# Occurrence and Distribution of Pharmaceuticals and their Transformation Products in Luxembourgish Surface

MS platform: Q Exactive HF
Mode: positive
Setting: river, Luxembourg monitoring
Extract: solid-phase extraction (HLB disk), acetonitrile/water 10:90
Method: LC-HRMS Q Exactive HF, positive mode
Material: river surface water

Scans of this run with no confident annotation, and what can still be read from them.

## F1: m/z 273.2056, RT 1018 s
163.148 100 C12H19+
181.159 53 C12H21O+ (loss of C3H8O3)
173.133 42 C13H17+
81.070 31 C6H9+
259.191 31 C14H27O4+ (loss of CH2)
95.086 26 C7H11+
107.086 22 C8H11+
72.045 19
121.101 18 C9H13+
83.086 17 C6H11+
255.174 14
97.101 13 C7H13+
213.128 13
131.086 12 C10H11+
191.143 12 C13H19O+ (loss of C2H10O3)
255.138 12
227.180 11
67.054 11 C5H7+
93.070 11 C7H9+
97.065 10 C6H9O+
109.101 10 C8H13+
185.133 9 C14H17+ (loss of CH12O4)
111.081 9 C7H11O+
227.143 9
185.097 9
69.070 8 C5H9+
149.133 8 C11H17+
125.096 8 C8H13O+
Likely formula C15H28O4 ([M+H]+, ion C15H29O4+). A better scan would help confirm this. Confidence 0.82.
Ranked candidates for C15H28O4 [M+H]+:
- Dimethyl brassylate, COC(=O)CCCCCCCCCCCC(=O)OC: 0.12
- something else: 0.88

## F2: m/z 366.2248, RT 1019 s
280.152 100 C13H23NNaO4+ (loss of C5H10O)
366.225 85 C18H33NNaO5+ (precursor)
348.215 21 C18H31NNaO4+ (loss of H2O)
266.136 16 C12H21NNaO4+
194.115 15 C9H17NNaO2+
224.126 10 C10H19NNaO3+
81.019 6 CH5O4+
Likely formula C18H33NO5 ([M+Na]+, ion C18H33NNaO5+). Confidence 0.86.

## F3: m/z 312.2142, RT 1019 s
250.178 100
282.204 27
Losses from the precursor: CH2O to 282.204. Candidate ion formulas, none certain: C15H31NNaO4+ 0.10. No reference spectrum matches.

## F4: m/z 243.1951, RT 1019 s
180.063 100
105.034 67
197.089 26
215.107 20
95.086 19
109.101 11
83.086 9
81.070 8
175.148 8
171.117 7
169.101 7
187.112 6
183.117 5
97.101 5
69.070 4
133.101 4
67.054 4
Ion formula C14H27O3+; adduct and structure open. A better scan would help confirm this. Some main peaks are unassigned, so the spectrum may be mixed.

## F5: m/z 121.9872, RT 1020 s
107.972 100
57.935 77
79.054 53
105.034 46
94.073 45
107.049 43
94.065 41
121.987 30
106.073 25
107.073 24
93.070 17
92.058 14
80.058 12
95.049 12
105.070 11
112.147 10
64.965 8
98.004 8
Formula: undetermined. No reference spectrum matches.

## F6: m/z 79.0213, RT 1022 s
79.021 100 C2H7OS+ (precursor)
63.998 62
61.011 21 C2H5S+ (loss of H2O)
62.019 5
Dimethyl sulfoxide, C[S+](C)[O-]; C2H6OS, [M+H]+. No standard was run. Confidence 0.90.
Ranked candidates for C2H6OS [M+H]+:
- Dimethyl sulfoxide, C[S+](C)[O-]: 0.90
- something else: 0.10

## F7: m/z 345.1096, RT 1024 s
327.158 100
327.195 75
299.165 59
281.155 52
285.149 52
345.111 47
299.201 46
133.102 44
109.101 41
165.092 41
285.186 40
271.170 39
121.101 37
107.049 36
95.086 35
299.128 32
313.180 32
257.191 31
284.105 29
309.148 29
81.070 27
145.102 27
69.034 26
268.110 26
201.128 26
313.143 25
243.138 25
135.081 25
By mass alone: 145.102 C11H13+, 135.081 C9H11O+, 133.102 C10H13+, 121.101 C9H13+, 109.101 C8H13+, 107.049 C7H7O+, 95.086 C7H11+, 81.070 C6H9+, 69.034 C4H5O+. Formula: undetermined. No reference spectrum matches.

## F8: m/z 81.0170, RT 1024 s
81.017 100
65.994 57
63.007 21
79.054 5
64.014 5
Losses from the precursor: H2O to 63.007. Formula: undetermined. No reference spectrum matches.

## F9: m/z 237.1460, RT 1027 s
237.147 100 C12H22NaO3+ (precursor)
177.091 24
191.143 18
149.096 14 C10H13O+ (loss of C2H9NaO2)
109.101 14 C8H13+
95.086 14 C7H11+
177.128 13 C12H17O+ (loss of H5NaO2)
219.138 11
121.102 11 C9H13+
107.086 10 C8H11+
219.175 10
135.117 10 C10H15+
147.117 9 C11H15+ (loss of CH7NaO3)
131.086 9 C10H11+
93.070 9 C7H9+
119.086 9 C9H11+
81.070 9 C6H9+
191.107 9
159.117 9 C12H15+ (loss of H7NaO3)
179.144 8 C12H19O+ (loss of H3NaO2)
135.081 8 C9H11O+
195.117 7
137.096 7 C9H13O+
133.101 7 C10H13+
209.133 7
161.133 7 C12H17+ (loss of H5NaO3)
223.064 7
173.133 7
Ion formula probably C12H22NaO3+. The call may need more than this one scan. Confidence 0.77.

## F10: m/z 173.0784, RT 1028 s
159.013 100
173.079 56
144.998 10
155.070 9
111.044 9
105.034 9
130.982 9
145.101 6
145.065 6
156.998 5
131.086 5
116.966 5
Ion formula probably C6H14NaO4+. This ion alone may not settle the call.

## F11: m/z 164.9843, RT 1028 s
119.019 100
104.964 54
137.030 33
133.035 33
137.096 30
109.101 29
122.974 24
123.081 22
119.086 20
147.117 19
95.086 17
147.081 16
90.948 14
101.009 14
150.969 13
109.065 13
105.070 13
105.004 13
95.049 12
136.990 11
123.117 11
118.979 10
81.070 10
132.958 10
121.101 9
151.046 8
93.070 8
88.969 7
Losses from the precursor: CO to 136.990, C2H2O to 122.974, CH2O2 to 118.979, C2H4O2 to 104.964. Formula: undetermined. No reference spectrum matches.

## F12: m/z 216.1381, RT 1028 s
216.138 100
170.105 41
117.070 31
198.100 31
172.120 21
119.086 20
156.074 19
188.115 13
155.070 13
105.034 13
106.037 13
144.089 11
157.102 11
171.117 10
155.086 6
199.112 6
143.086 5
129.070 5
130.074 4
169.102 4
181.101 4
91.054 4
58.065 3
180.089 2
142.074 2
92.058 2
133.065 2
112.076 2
Ion formula probably C14H18NO+.

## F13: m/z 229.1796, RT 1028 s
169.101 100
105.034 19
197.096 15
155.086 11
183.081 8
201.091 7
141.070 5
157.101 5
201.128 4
Ion formula probably C13H25O3+. This ion alone may not settle the call. Some main peaks are unassigned, so the spectrum may be mixed.

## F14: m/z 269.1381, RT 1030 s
107.086 100 C8H11+
163.075 92 C10H11O2+
135.081 79 C9H11O+
181.122 42 C11H17O2+ (loss of C3H4O3)
269.136 25 C14H21O5+ (precursor)
149.096 20 C10H13O+
209.118 18 C12H17O3+ (loss of C2H4O2)
177.091 16 C11H13O2+ (loss of C3H8O3)
191.107 14 C12H15O2+ (loss of C2H6O3)
223.149 14
167.106 13 C10H15O2+
209.133 13
121.101 11 C9H13+
251.143 11
109.101 10 C8H13+
95.086 10 C7H11+
227.143 10
241.159 9
153.091 9 C9H13O2+
251.180 9
199.112 9
81.070 8 C6H9+
195.117 8
117.070 8 C9H9+
195.102 7 C11H15O3+ (loss of C3H6O2)
183.117 7
252.204 7
125.096 7 C8H13O+
Ion formula probably C14H21O5+. A better scan would help confirm this. Confidence 0.74.

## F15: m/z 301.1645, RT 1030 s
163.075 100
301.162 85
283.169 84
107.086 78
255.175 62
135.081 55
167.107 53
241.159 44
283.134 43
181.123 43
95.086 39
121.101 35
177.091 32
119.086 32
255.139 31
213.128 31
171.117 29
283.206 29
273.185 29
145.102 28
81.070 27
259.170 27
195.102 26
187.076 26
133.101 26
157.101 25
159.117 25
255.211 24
Losses from the precursor: C6H12O6 to 121.101. By mass alone: 135.081 C9H11O+, 133.101 C10H13+, 121.101 C9H13+, 119.086 C9H11+, 107.086 C8H11+, 95.086 C7H11+, 81.070 C6H9+. Formula: undetermined. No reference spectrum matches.

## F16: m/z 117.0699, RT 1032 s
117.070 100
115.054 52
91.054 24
Ion formula C9H9+; adduct and structure open.

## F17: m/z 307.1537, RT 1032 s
307.152 100 C17H23O5+ (precursor)
247.112 62
289.179 41
261.185 31
105.034 26 C7H5O+
271.169 25
177.128 20 C12H17O+
187.112 20 C13H15O+
289.142 20
109.101 19 C8H13+
191.107 18 C12H15O2+
95.086 18 C7H11+
119.086 18 C9H11+
233.097 18
157.101 17 C12H13+
261.148 16 C16H21O3+ (loss of CH2O2)
177.091 16 C11H13O2+
135.080 16 C9H11O+
107.086 15 C8H11+
137.096 15 C9H13O+
125.097 15 C8H13O+
247.169 15
201.091 15 C13H13O2+
123.081 15 C8H11O+
289.125 15
151.112 15 C10H15O+
135.117 14 C10H15+
69.070 14 C5H9+
Ion formula probably C17H23O5+. A better scan would help confirm this. Confidence 0.82.

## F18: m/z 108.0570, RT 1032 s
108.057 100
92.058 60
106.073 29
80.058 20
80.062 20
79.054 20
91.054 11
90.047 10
Losses from the precursor: H2O to 90.047, CO to 80.062. By mass alone: 91.054 C7H7+, 79.054 C6H7+. Commonly read as 91.054 (benzyl or tropylium), though other structures fit. Formula: undetermined. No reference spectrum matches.

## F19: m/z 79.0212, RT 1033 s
79.021 100 C2H7OS+ (precursor)
63.998 64
61.011 22 C2H5S+ (loss of H2O)
62.019 6
Dimethyl sulfoxide, C[S+](C)[O-]; C2H6OS, [M+H]+. No standard was run. Confidence 0.90.
Ranked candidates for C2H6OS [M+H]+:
- Dimethyl sulfoxide, C[S+](C)[O-]: 0.90
- something else: 0.10
